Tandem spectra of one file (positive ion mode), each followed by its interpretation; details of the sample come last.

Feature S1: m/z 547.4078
	69.0704=8 <C5H9+>
	81.0701=18 <C6H9+>
	95.0856=32 <C7H11+>
	107.0856=19 <C8H11+>
	109.1011=20 <C8H13+>
	119.0853=12 <C9H11+>
	121.1014=15 <C9H13+>
	123.1171=7 <C9H15+>
	126.0221=18
	133.1009=20 <C10H13+>
	135.1166=7 <C10H15+>
	149.1325=9 <C11H17+>
	159.1170=7 <C12H15+>
	161.1325=14 <C12H17+>
	175.1483=20 <C13H19+>
	177.1636=19 <C13H21+>
	187.1485=28 <C14H19+>
	189.1639=42 <C14H21+>
	190.1668=7
	191.1792=16 <C14H23+>
	201.1639=8 <C15H21+>
	203.1796=100 <C15H23+>
	204.1836=14
	205.1586=38 <C14H21O+>
	207.1735=8 <C14H23O+>
	323.0694=17
	409.3462=61 <C29H45O+>
	410.3496=23
Best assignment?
Tentative composition C32H55N2O5+. tR 5.0 min.
Ranked candidates for C32H51NO5 [M+NH4]+: CC1(C)CCC2(C(=O)NCC(=O)O)CCC3(C)C(=CCC4C5(C)CC(O)C(O)C(C)(C)C5CCC43C)C2C1: 0.06; CC1CCC2(C(=O)O)CCC3(C)C(=CCC4C5(C)CC(OC(=O)CN)C(O)C(C)(C)C5CCC43C)C2C1C: 0.05; other: 0.89

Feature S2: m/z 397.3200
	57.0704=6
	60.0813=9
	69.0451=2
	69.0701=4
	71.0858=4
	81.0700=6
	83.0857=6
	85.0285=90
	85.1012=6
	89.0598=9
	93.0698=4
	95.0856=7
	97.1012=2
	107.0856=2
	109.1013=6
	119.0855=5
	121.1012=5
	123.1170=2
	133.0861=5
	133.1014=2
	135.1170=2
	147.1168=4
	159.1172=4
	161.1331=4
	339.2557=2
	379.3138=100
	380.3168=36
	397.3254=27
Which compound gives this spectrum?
By mass alone: 109.1013 C8H13+, 95.0856 C7H11+, 89.0598 C4H9O2+, 85.1012 C6H13+, 85.0285 C4H5O2+, 83.0857 C6H11+, 81.0700 C6H9+, 60.0813 C3H10N+, 57.0704 C4H9+. Commonly read as 85.0285 (the acylcarnitine marker), though other structures fit. Formula: undetermined. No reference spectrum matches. tR 5.1 min.

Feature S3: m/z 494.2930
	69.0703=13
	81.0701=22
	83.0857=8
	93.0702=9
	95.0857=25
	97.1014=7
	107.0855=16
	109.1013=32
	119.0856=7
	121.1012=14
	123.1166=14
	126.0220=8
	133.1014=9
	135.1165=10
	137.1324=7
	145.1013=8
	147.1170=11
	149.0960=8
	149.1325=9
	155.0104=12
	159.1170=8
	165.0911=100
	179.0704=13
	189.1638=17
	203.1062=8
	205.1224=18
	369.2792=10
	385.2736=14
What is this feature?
Formula candidates: C27H44NO5S+ (96% of fragment height). Under C27H44NO5S+: fragments: 385.2736 C25H37O3+, 369.2792 C25H37O2+, 205.1224 C13H17O2+, 203.1062 C13H15O2+, 189.1638 C14H21+, 179.0704 C10H11O3+, 165.0911 C10H13O2+, 159.1170 C12H15+, 149.1325 C11H17+, 149.0960 C10H13O+, 147.1170 C11H15+, 145.1013 C11H13+, 137.1324 C10H17+, 135.1165 C10H15+, 133.1014 C10H13+, 126.0220 C2H8NO3S+, 123.1166 C9H15+, 121.1012 C9H13+, 119.0856 C9H11+, 109.1013 C8H13+, 107.0855 C8H11+, 97.1014 C7H13+, 95.0857 C7H11+, 93.0702 C7H9+, 83.0857 C6H11+, 81.0701 C6H9+, 69.0703 C5H9+. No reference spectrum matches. tR 5.1 min.

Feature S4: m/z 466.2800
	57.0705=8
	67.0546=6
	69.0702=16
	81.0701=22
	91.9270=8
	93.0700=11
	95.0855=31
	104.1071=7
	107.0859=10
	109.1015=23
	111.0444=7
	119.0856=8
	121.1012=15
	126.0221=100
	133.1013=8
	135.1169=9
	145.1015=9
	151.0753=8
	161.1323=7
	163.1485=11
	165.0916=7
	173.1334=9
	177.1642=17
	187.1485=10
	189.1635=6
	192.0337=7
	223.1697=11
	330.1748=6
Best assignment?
By mass alone: 173.1334 C13H17+, 163.1485 C12H19+, 161.1323 C12H17+, 145.1015 C11H13+, 135.1169 C10H15+, 133.1013 C10H13+, 121.1012 C9H13+, 119.0856 C9H11+, 109.1015 C8H13+, 107.0859 C8H11+, 104.1071 C5H14NO+, 95.0855 C7H11+, 93.0700 C7H9+, 81.0701 C6H9+, 69.0702 C5H9+, 67.0546 C5H7+, 57.0705 C4H9+. Formula: undetermined. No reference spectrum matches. tR 5.2 min.

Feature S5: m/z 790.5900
	57.0340=8 <C3H5O+>
	59.0497=100 <C3H7O+>
	60.0531=2
	99.0806=2
	101.0961=2
	115.0756=5 <C6H11O2+>
	117.0911=38 <C6H13O2+>
	118.0945=2
	175.1331=13 <C9H19O3+>
	176.1366=2
	233.1750=4
	447.3475=2
Best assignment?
[M+NH4]+ of C39H80O14, probably CC(O)COC(C)COC(C)COC(C)COC(C)COC(C)COC(C)COC(C)COC(C)COC(C)COC(C)COC(C)COC(C)CO. tR 5.2 min.
Ranked candidates for C39H80O14 [M+NH4]+: CC(O)COC(C)COC(C)COC(C)COC(C)COC(C)COC(C)COC(C)COC(C)COC(C)COC(C)COC(C)COC(C)CO: 0.77; other: 0.23

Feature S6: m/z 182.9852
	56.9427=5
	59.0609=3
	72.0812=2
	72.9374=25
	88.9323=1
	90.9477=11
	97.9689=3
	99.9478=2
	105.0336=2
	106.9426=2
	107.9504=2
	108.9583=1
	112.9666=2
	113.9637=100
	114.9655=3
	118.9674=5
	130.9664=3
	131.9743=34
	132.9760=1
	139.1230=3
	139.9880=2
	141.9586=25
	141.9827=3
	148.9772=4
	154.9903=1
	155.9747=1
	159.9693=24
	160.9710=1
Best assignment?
Reads as inorganic or metal-containing ion. tR 5.1 min.

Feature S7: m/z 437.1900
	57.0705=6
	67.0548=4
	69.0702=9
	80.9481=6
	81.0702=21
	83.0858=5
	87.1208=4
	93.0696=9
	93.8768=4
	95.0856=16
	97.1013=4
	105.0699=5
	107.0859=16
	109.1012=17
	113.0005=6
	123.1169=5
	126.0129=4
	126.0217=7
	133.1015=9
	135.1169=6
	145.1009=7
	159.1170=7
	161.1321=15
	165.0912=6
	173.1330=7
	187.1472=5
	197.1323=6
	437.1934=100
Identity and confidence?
By mass alone: 173.1330 C13H17+, 161.1321 C12H17+, 159.1170 C12H15+, 145.1009 C11H13+, 135.1169 C10H15+, 133.1015 C10H13+, 123.1169 C9H15+, 109.1012 C8H13+, 107.0859 C8H11+, 105.0699 C8H9+, 97.1013 C7H13+, 95.0856 C7H11+, 93.0696 C7H9+, 83.0858 C6H11+, 81.0702 C6H9+, 69.0702 C5H9+, 67.0548 C5H7+, 57.0705 C4H9+. Formula candidates: C25H29N2O3S+ (92% of fragment height). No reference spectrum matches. tR 5.1 min.

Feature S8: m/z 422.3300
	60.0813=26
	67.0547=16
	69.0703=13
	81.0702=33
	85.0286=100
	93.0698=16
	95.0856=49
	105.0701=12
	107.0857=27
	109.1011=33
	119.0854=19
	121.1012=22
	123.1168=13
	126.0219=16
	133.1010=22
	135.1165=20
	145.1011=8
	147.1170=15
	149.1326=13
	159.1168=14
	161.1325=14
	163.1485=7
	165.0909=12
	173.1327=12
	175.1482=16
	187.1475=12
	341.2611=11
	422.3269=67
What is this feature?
By mass alone: 173.1327 C13H17+, 163.1485 C12H19+, 161.1325 C12H17+, 159.1168 C12H15+, 149.1326 C11H17+, 147.1170 C11H15+, 145.1011 C11H13+, 135.1165 C10H15+, 133.1010 C10H13+, 123.1168 C9H15+, 121.1012 C9H13+, 119.0854 C9H11+, 109.1011 C8H13+, 107.0857 C8H11+, 105.0701 C8H9+, 95.0856 C7H11+, 93.0698 C7H9+, 85.0286 C4H5O2+, 81.0702 C6H9+, 69.0703 C5H9+, 67.0547 C5H7+, 60.0813 C3H10N+. Commonly read as 85.0286 (the acylcarnitine marker), though other structures fit. Formula candidates: C22H48NO4S+ (100% of fragment height). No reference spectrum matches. tR 5.1 min.

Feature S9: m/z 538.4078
	69.0703=16 <C5H9+>
	71.0494=7 <C4H7O+>
	81.0702=27 <C6H9+>
	83.0858=5 <C6H11+>
	93.0700=18 <C7H9+>
	95.0856=27 <C7H11+>
	107.0852=20 <C8H11+>
	109.1014=28 <C8H13+>
	121.1010=19 <C9H13+>
	123.1165=20 <C9H15+>
	126.0223=6
	133.1011=15 <C10H13+>
	135.1169=13 <C10H15+>
	145.0860=21 <C7H13O3+>
	145.1013=6 <C11H13+>
	147.1170=13 <C11H15+>
	149.1323=6 <C11H17+>
	151.0753=6 <C9H11O2+>
	153.1274=6 <C10H17O+>
	165.0913=100 <C10H13O2+>
	179.0704=7 <C10H11O3+>
	191.1068=7 <C12H15O2+>
	203.1061=6 <C13H15O2+>
	205.1225=22 <C13H17O2+>
	289.1793=18 <C18H25O3+>
	439.3224=21 <C29H43O3+ loss of C2H13NO3>
	457.3326=18 <C29H45O4+ loss of C2H11NO2>
	458.3386=11 <C29H46O4+•>
Identity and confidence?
Tentative composition C31H56NO6+. tR 5.1 min.

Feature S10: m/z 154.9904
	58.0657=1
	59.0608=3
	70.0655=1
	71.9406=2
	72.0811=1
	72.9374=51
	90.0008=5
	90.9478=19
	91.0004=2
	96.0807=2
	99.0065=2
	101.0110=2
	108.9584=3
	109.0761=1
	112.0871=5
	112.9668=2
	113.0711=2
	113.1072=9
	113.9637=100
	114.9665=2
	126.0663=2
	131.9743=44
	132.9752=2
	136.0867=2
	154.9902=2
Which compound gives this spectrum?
Reads as inorganic or metal-containing ion. tR 5.1 min.

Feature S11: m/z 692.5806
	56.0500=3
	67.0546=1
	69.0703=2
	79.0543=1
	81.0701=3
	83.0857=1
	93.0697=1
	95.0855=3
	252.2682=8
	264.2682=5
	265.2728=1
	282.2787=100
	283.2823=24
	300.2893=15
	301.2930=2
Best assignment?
Formula candidates: C42H78NO6+ (80% of fragment height). The first would be C42H74O6 as [M+NH4]+. Under C42H78NO6+: main product ions: 300.2893 C18H38NO2+, 282.2787 C18H36NO+, 264.2682 C18H34N+, 252.2682 C17H34N+. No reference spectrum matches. tR 5.0 min.

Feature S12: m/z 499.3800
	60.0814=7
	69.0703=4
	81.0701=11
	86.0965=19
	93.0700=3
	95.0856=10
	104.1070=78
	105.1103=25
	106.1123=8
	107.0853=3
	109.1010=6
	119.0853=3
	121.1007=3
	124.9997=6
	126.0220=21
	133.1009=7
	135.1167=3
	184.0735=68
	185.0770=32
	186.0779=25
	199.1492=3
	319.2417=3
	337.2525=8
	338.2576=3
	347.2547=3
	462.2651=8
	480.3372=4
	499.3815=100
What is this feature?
By mass alone: 133.1009 C10H13+, 109.1010 C8H13+, 104.1070 C5H14NO+, 95.0856 C7H11+, 86.0965 C5H12N+, 81.0701 C6H9+, 60.0814 C3H10N+. Commonly read as 104.1070 (choline), though other structures fit. Formula: undetermined. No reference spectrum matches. tR 5.1 min.

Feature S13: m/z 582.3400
	59.0609=13
	69.0704=5 <C5H9+>
	72.0811=3
	81.0702=16 <C6H9+>
	91.9279=3
	93.0699=4
	95.0856=6 <C7H11+>
	105.0697=4 <C8H9+>
	109.1012=6 <C8H13+>
	119.0857=7 <C9H11+>
	121.1015=6 <C9H13+>
	123.1170=3
	126.0221=5
	135.1172=4
	146.0600=79 <C9H8NO+>
	147.1171=4 <C11H15+>
	161.1331=3
	164.9204=5
	174.0553=42 <C10H8NO2+>
	192.0658=100 <C10H10NO3+>
	193.0700=6
	197.0829=3
	203.1799=4
	327.3656=3
	330.0499=4
	355.2650=34 <C24H35O2+>
	356.2632=5
	543.2389=3
Which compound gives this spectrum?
Ion C34H48NO7+, likely [M+H]+ of C34H47NO7; structure open. Class: Steroids and steroid derivatives. This scan alone may not settle the call. tR 5.1 min.
Ranked candidates for C34H47NO7 [M+H]+: CC(CCC(=O)O)C1CCC2C3C(O)CC4CC(OC(=O)CC5C(=O)Nc6ccccc65)CCC4(C)C3CC(O)C12C (in silico): 0.13; other: 0.87

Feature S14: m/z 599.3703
	59.0498=5 <C3H7O+>
	67.0547=4
	69.0702=5 <C5H9+>
	81.0701=13 <C6H9+>
	93.0698=4 <C7H9+>
	95.0855=14 <C7H11+>
	101.0598=5 <C5H9O2+>
	107.0856=4 <C8H11+>
	109.1012=7 <C8H13+>
	119.0860=4
	121.1016=6 <C9H13+>
	126.0222=23
	131.0849=4
	135.1164=5 <C10H15+>
	142.9393=4
	146.0601=56 <C9H8NO+>
	147.0639=4
	147.1171=6 <C11H15+>
	148.0037=5
	159.1164=4 <C12H15+>
	174.0551=37 <C10H8NO2+>
	192.0654=100 <C10H10NO3+>
	193.0690=7
	201.1630=4
	254.1774=3
	355.2643=35 <C24H35O2+>
	465.2858=21 <C26H41O7+>
	466.2808=7 <C25H40NO7+>
Annotation?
Tentative composition C34H51N2O7+. tR 5.1 min.
Ranked candidates for C34H47NO7 [M+NH4]+: CC(CCC(=O)O)C1CCC2C3C(O)CC4CC(OC(=O)CC5C(=O)Nc6ccccc65)CCC4(C)C3CC(O)C12C (in silico): 0.17; other: 0.83

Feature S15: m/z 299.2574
	55.0548=13 <C4H7+>
	57.0704=48 <C4H9+>
	67.0546=25 <C5H7+>
	69.0702=39 <C5H9+>
	71.0858=51 <C5H11+>
	81.0701=64 <C6H9+>
	83.0857=42 <C6H11+>
	85.1013=13 <C6H13+>
	93.0699=10 <C7H9+>
	95.0856=65 <C7H11+>
	97.1013=44 <C7H13+>
	107.0854=12 <C8H11+>
	109.1012=34 <C8H13+>
	111.1170=17 <C8H15+>
	119.0856=10 <C9H11+>
	121.1011=12 <C9H13+>
	123.1170=24 <C9H15+>
	133.1009=16 <C10H13+>
	137.1327=13 <C10H17+>
	141.1273=18 <C9H17O+>
	147.1169=11 <C11H15+>
	155.1433=19 <C10H19O+>
	161.1319=9 <C12H17+>
	245.2264=21 <C18H29+ loss of 3 H2O>
	252.2681=10
	263.2379=17 <C18H31O+ loss of 2 H2O>
	282.2786=100
	299.2574=12 <C18H35O3+ precursor>
Best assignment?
Ion C18H35O3+, likely [M+H]+ of C18H34O3; structure open. Class: Fatty Acyls. tR 5.1 min.
Ranked candidates for C18H34O3 [M+H]+: 9-Oxooctadecanoic acid, CCCCCCCCCC(=O)CCCCCCCC(=O)O: 0.46; 10-Oxooctadecanoic acid, CCCCCCCCC(=O)CCCCCCCCC(=O)O: 0.05; FA 18:1+1O, CCCCCCCCC1OC1CCCCCCCC(=O)O: 0.04; other: 0.45

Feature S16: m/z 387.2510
	59.0496=17 <C3H7O+>
	69.0703=5 <C5H9+>
	81.0702=14 <C6H9+>
	85.0286=32 <C4H5O2+>
	93.0700=8 <C7H9+>
	95.0857=17 <C7H11+>
	107.0858=8 <C8H11+>
	109.1016=11 <C8H13+>
	121.1015=9 <C9H13+>
	123.1169=7 <C9H15+>
	133.1013=6 <C10H13+>
	135.1170=5 <C10H15+>
	149.0963=9 <C10H13O+>
	159.1167=5 <C12H15+>
	161.1326=6 <C12H17+>
	165.0912=100 <C10H13O2+>
	166.0954=10
	175.1116=6 <C12H15O+>
	177.0919=10 <C11H13O2+>
	189.0916=6 <C12H13O2+>
	191.1064=9 <C12H15O2+>
	203.1068=43 <C13H15O2+>
	204.1103=6
	205.1227=31 <C13H17O2+>
	213.1274=6 <C15H17O+>
	217.1222=9 <C14H17O2+>
	231.1383=6 <C15H19O2+>
	387.2528=18 <C24H35O4+ precursor>
What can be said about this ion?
[M+H]+ of C24H34O4; a weak lead is 9'-Carboxy-alpha-tocotrienol, CC(=CCCC1(C)CCc2c(C)c(O)c(C)c(C)c2O1)CCC=C(C)C(=O)O or something close to it. tR 5.2 min.
Ranked candidates for C24H34O4 [M+H]+: 9'-Carboxy-alpha-tocotrienol, CC(=CCCC1(C)CCc2c(C)c(O)c(C)c(C)c2O1)CCC=C(C)C(=O)O: 0.35; CC(C)=CCCC(C)=CCOC(=O)C1(C)CCc2c(C)c(O)c(C)c(C)c2O1: 0.10; CC(=CCCC1(C)CCc2cc(O)cc(C)c2O1)CCC=C(C)CCC(=O)O: 0.07; other: 0.48

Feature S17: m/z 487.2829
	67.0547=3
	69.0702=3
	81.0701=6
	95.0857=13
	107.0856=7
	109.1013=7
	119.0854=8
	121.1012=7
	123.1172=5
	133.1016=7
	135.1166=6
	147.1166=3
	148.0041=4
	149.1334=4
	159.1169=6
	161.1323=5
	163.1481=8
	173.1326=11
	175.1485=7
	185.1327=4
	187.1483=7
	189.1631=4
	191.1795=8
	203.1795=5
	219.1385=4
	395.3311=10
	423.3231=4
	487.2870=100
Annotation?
By mass alone: 173.1326 C13H17+, 163.1481 C12H19+, 161.1323 C12H17+, 159.1169 C12H15+, 149.1334 C11H17+, 147.1166 C11H15+, 135.1166 C10H15+, 133.1016 C10H13+, 123.1172 C9H15+, 121.1012 C9H13+, 119.0854 C9H11+, 109.1013 C8H13+, 107.0856 C8H11+, 95.0857 C7H11+, 81.0701 C6H9+, 69.0702 C5H9+, 67.0547 C5H7+. Formula: undetermined. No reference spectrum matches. tR 5.1 min.

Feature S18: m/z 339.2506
	57.0704=7 <C4H9+>
	58.0655=2
	59.0608=3
	67.0546=7 <C5H7+>
	69.0704=3 <C5H9+>
	71.0497=3
	71.0858=4 <C5H11+>
	81.0701=21 <C6H9+>
	83.0860=5 <C6H11+>
	91.0542=54 <C7H7+>
	95.0856=20 <C7H11+>
	97.1010=3 <C7H13+>
	99.0807=3
	107.0855=6 <C8H11+>
	109.1015=7 <C8H13+>
	121.1011=4 <C9H13+>
	123.1167=4 <C9H15+>
	126.0220=80
	131.0854=13 <C10H11+>
	137.1322=5 <C10H17+>
	212.2377=6
	246.1968=7
	247.2023=5 <C15H28NaO+ loss of C3H8O3>
	322.1686=16
	339.2499=100 <C18H36NaO4+ precursor>
What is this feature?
Tentative composition C18H36NaO4+. tR 5.1 min.

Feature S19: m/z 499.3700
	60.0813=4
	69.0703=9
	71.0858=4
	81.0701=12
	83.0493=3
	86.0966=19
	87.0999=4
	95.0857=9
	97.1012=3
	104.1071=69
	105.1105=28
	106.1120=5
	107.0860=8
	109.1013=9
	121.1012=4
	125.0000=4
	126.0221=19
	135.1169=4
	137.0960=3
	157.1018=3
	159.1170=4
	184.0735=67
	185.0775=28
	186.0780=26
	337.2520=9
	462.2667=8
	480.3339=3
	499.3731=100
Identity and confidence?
By mass alone: 159.1170 C12H15+, 135.1169 C10H15+, 121.1012 C9H13+, 109.1013 C8H13+, 107.0860 C8H11+, 104.1071 C5H14NO+, 95.0857 C7H11+, 86.0966 C5H12N+, 81.0701 C6H9+, 71.0858 C5H11+, 69.0703 C5H9+, 60.0813 C3H10N+. Commonly read as 104.1071 (choline), though other structures fit. Formula: undetermined. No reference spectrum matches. tR 5.2 min.

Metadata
Organism or sample type: Mus musculus
Instrument: Q Exactive
Preparation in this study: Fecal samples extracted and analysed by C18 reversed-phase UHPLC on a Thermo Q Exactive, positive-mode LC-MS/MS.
Treatment: control (no sleep disruption)
Method: C18 RP UHPLC, Q Exactive, positive mode
Material: feces
Latitude and longitude as deposited: 42.06 N, 87.67 W
Medium: high-fat diet
Time: day 4 of sleep disruption
Strain: C57BL/6N
Data set: ONR MouseStudy
Tags: Sleep Disruption
MassIVE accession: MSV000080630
